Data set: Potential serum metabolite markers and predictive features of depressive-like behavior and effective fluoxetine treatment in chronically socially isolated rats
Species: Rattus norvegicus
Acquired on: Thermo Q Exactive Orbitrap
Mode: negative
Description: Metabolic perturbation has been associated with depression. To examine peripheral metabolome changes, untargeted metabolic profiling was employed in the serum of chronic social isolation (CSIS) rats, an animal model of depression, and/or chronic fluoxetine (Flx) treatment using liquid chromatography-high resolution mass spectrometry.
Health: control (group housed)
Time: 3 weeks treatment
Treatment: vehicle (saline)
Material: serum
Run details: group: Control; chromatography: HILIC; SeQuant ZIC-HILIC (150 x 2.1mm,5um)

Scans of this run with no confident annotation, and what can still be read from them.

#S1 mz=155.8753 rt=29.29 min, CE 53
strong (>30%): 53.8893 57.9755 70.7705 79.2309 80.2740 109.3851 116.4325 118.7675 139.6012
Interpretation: Reads as inorganic or metal-containing ion. A better scan would help confirm this.

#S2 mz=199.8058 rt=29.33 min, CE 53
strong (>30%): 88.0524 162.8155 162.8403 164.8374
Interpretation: Reads as inorganic or metal-containing ion. A better scan would help confirm this.

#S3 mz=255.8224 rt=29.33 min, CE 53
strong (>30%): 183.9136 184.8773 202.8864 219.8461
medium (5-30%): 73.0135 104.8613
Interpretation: Reads as inorganic or metal-containing ion.

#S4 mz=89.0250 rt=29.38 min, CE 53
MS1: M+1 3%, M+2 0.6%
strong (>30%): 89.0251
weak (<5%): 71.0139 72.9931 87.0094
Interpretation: Likely formula C3H6O3 ([M-H]-, ion C3H5O3-).
Chance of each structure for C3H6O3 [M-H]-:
Lactic acid, CC(O)C(=O)O, p=17%
1,1-dihydroxypropan-2-one, CC(=O)C(O)O, p=8%
Dihydroxyacetone, O=C(CO)CO, p=6%
prop-2-ene-1,1,2-triol, C=C(O)C(O)O, p=5%
3,3-dihydroxypropanal, O=CCC(O)O, p=4%
something else, p=60%
Annotated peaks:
89.0251: precursor
72.9931: C2HO3-
71.0139: C3H3O2-

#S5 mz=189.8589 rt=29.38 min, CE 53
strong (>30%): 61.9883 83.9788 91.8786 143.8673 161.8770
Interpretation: Reads as inorganic or metal-containing ion.

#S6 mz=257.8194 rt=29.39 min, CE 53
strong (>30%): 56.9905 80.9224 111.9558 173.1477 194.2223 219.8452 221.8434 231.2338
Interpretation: Reads as inorganic or metal-containing ion. A better scan would help confirm this.

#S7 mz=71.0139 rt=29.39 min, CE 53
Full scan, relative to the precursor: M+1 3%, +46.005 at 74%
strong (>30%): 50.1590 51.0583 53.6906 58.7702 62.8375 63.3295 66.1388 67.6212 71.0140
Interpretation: Ion formula probably C3H3O2-. This ion alone may not settle the call. Some main peaks are unassigned, so the spectrum may be mixed.

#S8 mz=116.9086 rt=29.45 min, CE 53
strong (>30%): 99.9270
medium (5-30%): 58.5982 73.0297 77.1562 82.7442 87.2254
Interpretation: Reads as inorganic or metal-containing ion. A better scan would help confirm this. The spectrum may be mixed.

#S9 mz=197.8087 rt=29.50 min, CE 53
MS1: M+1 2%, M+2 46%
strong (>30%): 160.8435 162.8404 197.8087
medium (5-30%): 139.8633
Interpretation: Reads as inorganic or metal-containing ion. A better scan would help confirm this.

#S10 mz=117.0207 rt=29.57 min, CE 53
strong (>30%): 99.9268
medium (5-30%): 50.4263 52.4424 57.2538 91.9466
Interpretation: Reads as inorganic or metal-containing ion. A better scan would help confirm this. The spectrum may be mixed.

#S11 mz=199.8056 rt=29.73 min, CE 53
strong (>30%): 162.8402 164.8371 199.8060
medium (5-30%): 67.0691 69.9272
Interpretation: Reads as inorganic or metal-containing ion.

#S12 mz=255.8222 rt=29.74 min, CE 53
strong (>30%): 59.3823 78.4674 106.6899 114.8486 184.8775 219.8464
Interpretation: Reads as inorganic or metal-containing ion. A better scan would help confirm this.

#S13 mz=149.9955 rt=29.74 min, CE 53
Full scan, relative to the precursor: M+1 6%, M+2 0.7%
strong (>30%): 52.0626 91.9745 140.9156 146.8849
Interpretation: Reads as inorganic or metal-containing ion.

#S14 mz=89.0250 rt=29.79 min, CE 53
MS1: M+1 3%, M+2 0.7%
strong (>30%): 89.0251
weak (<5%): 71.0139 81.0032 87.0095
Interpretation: Ion formula probably C3H5O3-.
Chance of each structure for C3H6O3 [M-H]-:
Lactic acid, CC(O)C(=O)O, p=7%
Dihydroxyacetone, O=C(CO)CO, p=7%
1,1-dihydroxypropan-2-one, CC(=O)C(O)O, p=7%
prop-2-ene-1,1,2-triol, C=C(O)C(O)O, p=6%
Glyceraldehyde, O=CC(O)CO, p=5%
something else, p=68%
Annotated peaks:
89.0251: precursor
71.0139: C3H3O2-

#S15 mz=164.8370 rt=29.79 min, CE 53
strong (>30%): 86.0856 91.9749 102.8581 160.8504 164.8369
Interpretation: Reads as inorganic or metal-containing ion.

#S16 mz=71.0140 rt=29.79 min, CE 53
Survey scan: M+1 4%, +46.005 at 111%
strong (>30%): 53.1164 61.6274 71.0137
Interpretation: Ion formula probably C3H3O2-. This ion alone may not settle the call.

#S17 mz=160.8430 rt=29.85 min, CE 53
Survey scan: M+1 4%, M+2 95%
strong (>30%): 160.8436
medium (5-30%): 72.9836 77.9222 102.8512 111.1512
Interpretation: Reads as inorganic or metal-containing ion.

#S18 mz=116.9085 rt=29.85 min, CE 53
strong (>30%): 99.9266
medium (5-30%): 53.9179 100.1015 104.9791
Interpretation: Reads as inorganic or metal-containing ion. The spectrum may be mixed.

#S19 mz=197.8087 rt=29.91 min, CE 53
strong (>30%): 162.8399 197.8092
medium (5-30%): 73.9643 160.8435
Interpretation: Reads as inorganic or metal-containing ion. A better scan would help confirm this.

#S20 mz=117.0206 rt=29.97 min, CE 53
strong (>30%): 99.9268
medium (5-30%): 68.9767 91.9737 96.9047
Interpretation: Reads as inorganic or metal-containing ion. The spectrum may be mixed.

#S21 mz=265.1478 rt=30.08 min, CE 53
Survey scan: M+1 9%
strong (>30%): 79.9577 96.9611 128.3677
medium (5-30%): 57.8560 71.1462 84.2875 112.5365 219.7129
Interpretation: Likely Dodecyl sulfate, CCCCCCCCCCCCOS(=O)(=O)O or a close isomer (C12H26O4S, [M-H]-). Some main peaks are unassigned, so the spectrum may be mixed.

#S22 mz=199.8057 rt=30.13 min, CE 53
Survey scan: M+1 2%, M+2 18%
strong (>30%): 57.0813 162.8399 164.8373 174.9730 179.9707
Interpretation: Reads as inorganic or metal-containing ion.

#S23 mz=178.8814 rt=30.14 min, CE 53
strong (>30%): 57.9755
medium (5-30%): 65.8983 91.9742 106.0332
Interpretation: Reads as inorganic or metal-containing ion.

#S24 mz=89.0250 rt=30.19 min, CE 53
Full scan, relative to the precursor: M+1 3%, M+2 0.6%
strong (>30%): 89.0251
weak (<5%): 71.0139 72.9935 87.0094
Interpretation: Likely formula C3H6O3 ([M-H]-, ion C3H5O3-).
Chance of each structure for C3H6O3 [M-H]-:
Lactic acid, CC(O)C(=O)O, p=17%
1,1-dihydroxypropan-2-one, CC(=O)C(O)O, p=8%
Dihydroxyacetone, O=C(CO)CO, p=6%
prop-2-ene-1,1,2-triol, C=C(O)C(O)O, p=5%
3,3-dihydroxypropanal, O=CCC(O)O, p=4%
something else, p=60%
Annotated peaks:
89.0251: precursor
72.9935: C2HO3-
71.0139: C3H3O2-

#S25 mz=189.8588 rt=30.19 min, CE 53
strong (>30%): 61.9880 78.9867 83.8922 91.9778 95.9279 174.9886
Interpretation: Reads as inorganic or metal-containing ion.
